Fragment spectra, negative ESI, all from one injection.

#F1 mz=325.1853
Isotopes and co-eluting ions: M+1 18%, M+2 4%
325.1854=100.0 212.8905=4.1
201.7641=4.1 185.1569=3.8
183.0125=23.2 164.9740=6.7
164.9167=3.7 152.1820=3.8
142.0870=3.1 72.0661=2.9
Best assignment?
The ion is C18H29O3S-. A better scan would help confirm this. RT 11.8 min. Collision energy 30.

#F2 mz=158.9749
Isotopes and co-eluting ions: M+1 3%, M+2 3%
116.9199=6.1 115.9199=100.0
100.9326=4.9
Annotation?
Likely inorganic or metal-containing ion. Estimated probability 0.80. RT 11.8 min. Collision energy 30.

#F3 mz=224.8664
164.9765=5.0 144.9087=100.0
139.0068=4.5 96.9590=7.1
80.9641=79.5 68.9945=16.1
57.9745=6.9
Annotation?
Likely inorganic or metal-containing ion. Estimated probability 0.80. RT 11.8 min. Collision energy 30.

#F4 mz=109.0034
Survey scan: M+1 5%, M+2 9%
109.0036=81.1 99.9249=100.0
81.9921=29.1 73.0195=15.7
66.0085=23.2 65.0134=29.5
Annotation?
Mass differences fit HCN to 81.9921, CO2 to 65.0134. Formula: undetermined. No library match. RT 11.8 min. Collision energy 30.

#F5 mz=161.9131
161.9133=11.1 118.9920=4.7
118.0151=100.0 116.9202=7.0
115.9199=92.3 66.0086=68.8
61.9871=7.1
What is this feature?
Likely inorganic or metal-containing ion. Estimated probability 0.80. The spectrum may be mixed. RT 11.8 min. Collision energy 30.

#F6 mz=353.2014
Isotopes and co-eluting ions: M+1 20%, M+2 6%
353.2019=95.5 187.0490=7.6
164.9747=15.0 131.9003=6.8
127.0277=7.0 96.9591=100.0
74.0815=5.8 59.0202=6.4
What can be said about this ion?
The ion is C16H33O6S-. This ion alone may not settle the call. RT 11.9 min. Collision energy 30.

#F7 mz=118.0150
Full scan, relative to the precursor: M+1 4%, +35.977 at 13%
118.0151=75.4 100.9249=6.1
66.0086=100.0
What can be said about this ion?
Best ion formula, uncertain: C3H4NO4-. A better scan would help confirm this. RT 11.9 min. Collision energy 30.

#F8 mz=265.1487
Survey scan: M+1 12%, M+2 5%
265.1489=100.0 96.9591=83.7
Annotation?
The ion is C12H25O4S-. A better scan would help confirm this. RT 11.8 min. Collision energy 30.

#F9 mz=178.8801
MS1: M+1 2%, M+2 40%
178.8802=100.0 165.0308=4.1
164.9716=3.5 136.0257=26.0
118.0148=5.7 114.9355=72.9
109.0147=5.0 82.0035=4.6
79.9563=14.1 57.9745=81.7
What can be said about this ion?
Likely inorganic or metal-containing ion. Estimated probability 0.80. RT 11.8 min. Collision energy 30.

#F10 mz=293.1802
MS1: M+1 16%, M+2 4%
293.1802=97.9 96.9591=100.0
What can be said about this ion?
The ion is C14H29O4S-. A better scan would help confirm this. RT 11.8 min. Collision energy 30.

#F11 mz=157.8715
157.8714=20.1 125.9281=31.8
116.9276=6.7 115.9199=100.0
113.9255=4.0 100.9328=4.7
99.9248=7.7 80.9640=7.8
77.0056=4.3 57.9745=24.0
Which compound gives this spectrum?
Likely inorganic or metal-containing ion. Estimated probability 0.80. The spectrum may be mixed. RT 11.8 min. Collision energy 30.

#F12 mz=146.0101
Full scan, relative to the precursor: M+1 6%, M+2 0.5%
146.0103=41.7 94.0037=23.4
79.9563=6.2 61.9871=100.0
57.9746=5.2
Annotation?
The ion is C4H4NO5-. A better scan would help confirm this. RT 11.8 min. Collision energy 30.

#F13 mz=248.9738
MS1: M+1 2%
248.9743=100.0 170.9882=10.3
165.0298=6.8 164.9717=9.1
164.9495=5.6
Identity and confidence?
Likely inorganic or metal-containing ion. Estimated probability 0.65. RT 11.8 min. Collision energy 30.

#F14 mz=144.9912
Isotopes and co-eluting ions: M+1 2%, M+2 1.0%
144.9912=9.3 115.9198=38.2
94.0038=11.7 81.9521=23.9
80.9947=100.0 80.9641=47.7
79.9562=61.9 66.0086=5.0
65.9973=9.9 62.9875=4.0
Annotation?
Likely inorganic or metal-containing ion. Estimated probability 0.80. RT 11.9 min. Collision energy 30.

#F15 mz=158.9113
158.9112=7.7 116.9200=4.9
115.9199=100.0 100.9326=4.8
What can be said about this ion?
Likely inorganic or metal-containing ion. Estimated probability 0.80. The spectrum may be mixed. RT 11.8 min. Collision energy 30.

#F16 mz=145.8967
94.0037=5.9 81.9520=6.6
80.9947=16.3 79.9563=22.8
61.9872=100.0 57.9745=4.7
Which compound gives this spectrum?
Likely inorganic or metal-containing ion. Estimated probability 0.80. The spectrum may be mixed. RT 11.9 min. Collision energy 30.

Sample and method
Source: Homo sapiens
Instrument: Thermo Q Exactive Orbitrap
Sample metadata: method: negative mode, reversed phase; strain: 5637 bladder cancer cell line; time: 24 h; material: cultured cells; treatment: Hypoxia plus glucose restriction; sample source: T24 cells
Project: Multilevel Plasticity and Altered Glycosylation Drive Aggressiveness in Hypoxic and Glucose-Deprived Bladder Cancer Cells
